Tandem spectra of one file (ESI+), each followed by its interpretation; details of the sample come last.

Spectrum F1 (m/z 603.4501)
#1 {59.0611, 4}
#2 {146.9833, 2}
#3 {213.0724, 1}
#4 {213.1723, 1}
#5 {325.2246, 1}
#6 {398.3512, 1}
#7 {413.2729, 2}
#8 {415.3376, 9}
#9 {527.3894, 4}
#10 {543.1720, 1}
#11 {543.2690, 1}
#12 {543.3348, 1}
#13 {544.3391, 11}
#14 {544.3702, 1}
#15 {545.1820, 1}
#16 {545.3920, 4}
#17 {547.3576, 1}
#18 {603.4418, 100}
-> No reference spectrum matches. Formula: undetermined. Low-mass fragments fit 59.0611 C2H7N2+. Observed at 4.1 min.

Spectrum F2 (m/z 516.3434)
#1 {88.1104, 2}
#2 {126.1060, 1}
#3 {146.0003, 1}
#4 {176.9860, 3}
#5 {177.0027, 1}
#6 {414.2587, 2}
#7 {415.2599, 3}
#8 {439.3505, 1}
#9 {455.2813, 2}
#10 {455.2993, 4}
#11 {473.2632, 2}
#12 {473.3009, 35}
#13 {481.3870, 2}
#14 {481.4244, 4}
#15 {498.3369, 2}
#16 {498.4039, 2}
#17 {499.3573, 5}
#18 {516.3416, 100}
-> Ion formula probably C25H52NNaO6P+. A better scan would help confirm this. Confidence 0.73. Observed at 3.9 min.

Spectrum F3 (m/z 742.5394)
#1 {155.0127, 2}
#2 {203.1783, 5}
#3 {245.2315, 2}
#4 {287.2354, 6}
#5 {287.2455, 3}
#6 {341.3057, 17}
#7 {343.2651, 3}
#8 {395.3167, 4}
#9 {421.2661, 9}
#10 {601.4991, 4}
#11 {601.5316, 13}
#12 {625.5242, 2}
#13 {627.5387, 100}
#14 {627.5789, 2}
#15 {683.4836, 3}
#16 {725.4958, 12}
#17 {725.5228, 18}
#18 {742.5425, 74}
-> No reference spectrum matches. Candidate ion formulas, none certain: C41H77NO8P+ (80% of fragment height). Observed at 9.0 min.

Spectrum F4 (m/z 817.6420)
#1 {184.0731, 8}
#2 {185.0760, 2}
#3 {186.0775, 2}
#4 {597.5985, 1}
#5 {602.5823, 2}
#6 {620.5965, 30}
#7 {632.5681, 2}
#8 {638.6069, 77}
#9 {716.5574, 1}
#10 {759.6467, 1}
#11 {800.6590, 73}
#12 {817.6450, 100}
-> Ion formula probably C45H90N2O8P+. This ion alone may not settle the call. Confidence 0.79. Observed at 7.6 min.

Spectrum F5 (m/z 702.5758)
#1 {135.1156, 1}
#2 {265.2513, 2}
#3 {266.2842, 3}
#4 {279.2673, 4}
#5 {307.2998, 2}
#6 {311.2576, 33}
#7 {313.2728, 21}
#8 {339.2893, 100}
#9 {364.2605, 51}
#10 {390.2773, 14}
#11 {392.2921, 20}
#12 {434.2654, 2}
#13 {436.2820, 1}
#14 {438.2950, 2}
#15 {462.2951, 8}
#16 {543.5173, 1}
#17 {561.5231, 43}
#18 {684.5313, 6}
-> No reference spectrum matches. Candidate ion formulas, none certain: C40H81NO6P+ (94% of fragment height); C42H76N3O5+ (94% of fragment height). Observed at 7.3 min.

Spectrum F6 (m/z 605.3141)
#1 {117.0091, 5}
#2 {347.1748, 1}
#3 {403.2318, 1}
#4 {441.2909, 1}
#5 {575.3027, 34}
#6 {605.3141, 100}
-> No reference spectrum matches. Candidate ion formulas, none certain: C33H51O6P2+ (100% of fragment height). Precursor loses CH2O to 575.3027. Observed at 6.5 min.

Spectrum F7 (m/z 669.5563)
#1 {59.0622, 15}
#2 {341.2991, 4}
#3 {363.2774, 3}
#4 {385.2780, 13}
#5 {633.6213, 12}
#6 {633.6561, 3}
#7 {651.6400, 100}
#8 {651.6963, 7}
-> The ion is C42H78KO3+. This ion alone may not settle the call. Observed at 8.3 min.

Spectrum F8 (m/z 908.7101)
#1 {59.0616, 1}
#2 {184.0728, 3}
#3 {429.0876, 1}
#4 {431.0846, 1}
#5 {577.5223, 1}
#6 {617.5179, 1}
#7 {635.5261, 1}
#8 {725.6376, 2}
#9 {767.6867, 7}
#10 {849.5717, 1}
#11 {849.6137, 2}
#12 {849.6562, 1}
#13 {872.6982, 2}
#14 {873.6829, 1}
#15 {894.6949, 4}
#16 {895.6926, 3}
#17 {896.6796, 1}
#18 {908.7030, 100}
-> Fragment formulas: 894.6949 C52H97NO8P+, 767.6867 C51H91O4+, 184.0728 C5H15NO4P+. Ion formula probably C53H99NO8P+. Likely class: Glycerophospholipids. Confidence 0.63. Observed at 9.3 min.

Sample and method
Sample origin: Mus musculus
Material: sciatic nerve
Treatment: high-fat diet, diet reversed to control
Time: 24 weeks of age
Strain: C57BL/6
Data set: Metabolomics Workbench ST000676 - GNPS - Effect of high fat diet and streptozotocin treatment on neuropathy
